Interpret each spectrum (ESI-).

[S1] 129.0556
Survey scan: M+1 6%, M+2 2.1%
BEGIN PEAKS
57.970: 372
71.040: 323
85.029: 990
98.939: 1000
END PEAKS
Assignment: Ion formula probably C6H9O3-. Some main peaks are unassigned, so the spectrum may be mixed. Observed at 247 s. Energy setting: 35.

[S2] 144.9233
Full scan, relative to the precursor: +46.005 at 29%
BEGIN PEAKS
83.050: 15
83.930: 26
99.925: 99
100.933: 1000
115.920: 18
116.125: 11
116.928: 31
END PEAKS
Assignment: Likely inorganic or metal-containing ion. Observed at 247 s. Energy setting: 35.

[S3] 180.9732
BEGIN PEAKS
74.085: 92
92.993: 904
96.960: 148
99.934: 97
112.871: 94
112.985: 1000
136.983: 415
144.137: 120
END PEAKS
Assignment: Likely inorganic or metal-containing ion. The spectrum may be mixed. Observed at 247 s. Energy setting: 35.

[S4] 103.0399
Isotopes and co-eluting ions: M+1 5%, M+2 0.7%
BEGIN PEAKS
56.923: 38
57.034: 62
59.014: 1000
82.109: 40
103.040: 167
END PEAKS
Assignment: Ion formula probably C4H7O3-. Observed at 246 s. Energy setting: 35.
Peak assignments: 57.034 C3H5O- (loss of CH2O2) | 59.014 C2H3O2- (loss of C2H4O) | 103.040 C4H7O3- precursor

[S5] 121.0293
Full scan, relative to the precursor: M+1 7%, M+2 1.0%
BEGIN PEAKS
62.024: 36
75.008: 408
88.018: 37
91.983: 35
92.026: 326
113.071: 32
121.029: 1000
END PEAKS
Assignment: Composition C7H5O2-; not identified further. This scan alone may not settle the call. Observed at 248 s. Energy setting: 35.

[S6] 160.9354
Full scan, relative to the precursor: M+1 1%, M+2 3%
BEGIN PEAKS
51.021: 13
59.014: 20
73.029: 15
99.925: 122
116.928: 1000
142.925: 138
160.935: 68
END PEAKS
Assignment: Likely inorganic or metal-containing ion. Observed at 246 s. Energy setting: 35.

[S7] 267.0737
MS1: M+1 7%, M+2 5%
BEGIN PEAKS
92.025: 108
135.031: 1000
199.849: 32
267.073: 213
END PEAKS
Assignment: Tentatively Inosine, O=c1nc[nH]c2c1ncn2C1OC(CO)C(O)C1O or a related isomer (C10H12N4O5, [M-H]-). Observed at 248 s. Energy setting: 35.
Structure candidates for C10H12N4O5 [M-H]-, most likely first: 47% Inosine, O=c1nc[nH]c2c1ncn2C1OC(CO)C(O)C1O | 14% Allopurinol riboside, OCC1OC(n2ncc3c(O)ncnc32)C(O)C1O | 6% 2-(6-hydroxypurin-9-yl)oxane-3,4,5-triol, Oc1ncnc2c1ncn2C1OCC(O)C(O)C1O | 3% O=c1ncn(C2OC(CO)C(O)C2O)c2nc[nH]c12 | 30% not listed
Peak assignments: 92.025 C4H2N3- | 135.031 C5H3N4O- | 267.073 C10H11N4O5- precursor

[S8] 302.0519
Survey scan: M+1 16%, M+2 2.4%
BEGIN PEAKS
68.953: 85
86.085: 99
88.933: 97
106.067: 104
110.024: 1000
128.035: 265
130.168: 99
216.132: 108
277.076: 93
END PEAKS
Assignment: Ion formula probably C11H12NO9-. This scan alone may not settle the call. Observed at 248 s. Energy setting: 35.
Peak assignments: 110.024 C5H4NO2- | 128.035 C5H6NO3-

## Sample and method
Organism or sample type: Homo sapiens
MS platform: Thermo Fusion Tribrid Orbitrap
Treatment: none (non-IBD control)
Clinical group: non-IBD control
Material: colon biopsy
This injection: factor: Control; sample source: Biopsy; chromatography: Reversed phase; ACQUITY UPLC CSH C18 (100 x 1 mm, 1.7 um)
Study: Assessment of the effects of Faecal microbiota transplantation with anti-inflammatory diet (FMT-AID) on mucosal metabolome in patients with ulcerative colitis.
